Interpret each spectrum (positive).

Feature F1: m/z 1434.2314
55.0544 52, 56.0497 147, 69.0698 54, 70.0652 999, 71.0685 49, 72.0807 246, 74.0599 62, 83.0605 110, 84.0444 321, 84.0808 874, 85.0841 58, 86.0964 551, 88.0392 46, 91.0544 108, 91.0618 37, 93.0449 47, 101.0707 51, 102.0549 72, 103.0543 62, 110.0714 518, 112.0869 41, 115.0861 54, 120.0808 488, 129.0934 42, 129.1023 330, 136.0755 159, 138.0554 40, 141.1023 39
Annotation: Small ions: 136.0755 C8H10NO+, 129.1023 C6H13N2O+, 120.0808 C8H10N+, 115.0861 C5H11N2O+, 110.0714 C5H8N3+, 103.0543 C8H7+, 102.0549 C4H8NO2+, 101.0707 C4H9N2O+, 91.0544 C7H7+, 86.0964 C5H12N+, 84.0808 C5H10N+, 84.0444 C4H6NO+, 83.0605 C4H7N2+, 74.0599 C3H8NO+, 72.0807 C4H10N+, 70.0652 C4H8N+, 69.0698 C5H9+, 56.0497 C3H6N+, 55.0544 C4H7+. RT 5.1 min.

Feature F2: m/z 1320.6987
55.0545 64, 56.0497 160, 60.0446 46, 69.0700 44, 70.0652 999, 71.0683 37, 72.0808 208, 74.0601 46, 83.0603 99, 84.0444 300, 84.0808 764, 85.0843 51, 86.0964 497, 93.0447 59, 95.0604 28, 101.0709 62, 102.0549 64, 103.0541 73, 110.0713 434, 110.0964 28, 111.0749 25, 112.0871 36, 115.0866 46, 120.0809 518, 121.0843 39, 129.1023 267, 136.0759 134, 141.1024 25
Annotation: Small ions: 136.0759 C8H10NO+, 129.1023 C6H13N2O+, 120.0809 C8H10N+, 110.0713 C5H8N3+, 103.0541 C8H7+, 102.0549 C4H8NO2+, 101.0709 C4H9N2O+, 93.0447 C5H5N2+, 86.0964 C5H12N+, 84.0808 C5H10N+, 84.0444 C4H6NO+, 83.0603 C4H7N2+, 72.0808 C4H10N+, 70.0652 C4H8N+, 56.0497 C3H6N+, 55.0545 C4H7+. RT 5.1 min.

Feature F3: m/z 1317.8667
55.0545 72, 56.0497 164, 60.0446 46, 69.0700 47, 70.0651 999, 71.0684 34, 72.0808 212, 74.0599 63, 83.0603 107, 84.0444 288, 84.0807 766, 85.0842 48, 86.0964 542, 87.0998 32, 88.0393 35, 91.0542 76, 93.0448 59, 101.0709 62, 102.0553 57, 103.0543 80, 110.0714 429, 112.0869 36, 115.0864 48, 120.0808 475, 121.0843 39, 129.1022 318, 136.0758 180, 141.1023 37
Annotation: Small ions: 136.0758 C8H10NO+, 129.1022 C6H13N2O+, 120.0808 C8H10N+, 110.0714 C5H8N3+, 103.0543 C8H7+, 102.0553 C4H8NO2+, 101.0709 C4H9N2O+, 93.0448 C5H5N2+, 91.0542 C7H7+, 86.0964 C5H12N+, 84.0807 C5H10N+, 84.0444 C4H6NO+, 83.0603 C4H7N2+, 74.0599 C3H8NO+, 72.0808 C4H10N+, 70.0651 C4H8N+, 56.0497 C3H6N+, 55.0545 C4H7+. RT 5.1 min.

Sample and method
Organism: Mus musculus
Mass spectrometer: Q Exactive
Study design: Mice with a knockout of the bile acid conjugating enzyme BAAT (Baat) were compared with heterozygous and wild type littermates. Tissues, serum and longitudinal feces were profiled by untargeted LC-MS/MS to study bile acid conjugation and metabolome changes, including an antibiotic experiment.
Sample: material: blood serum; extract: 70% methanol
Study: BAAT knockout mouse metabolome
MassIVE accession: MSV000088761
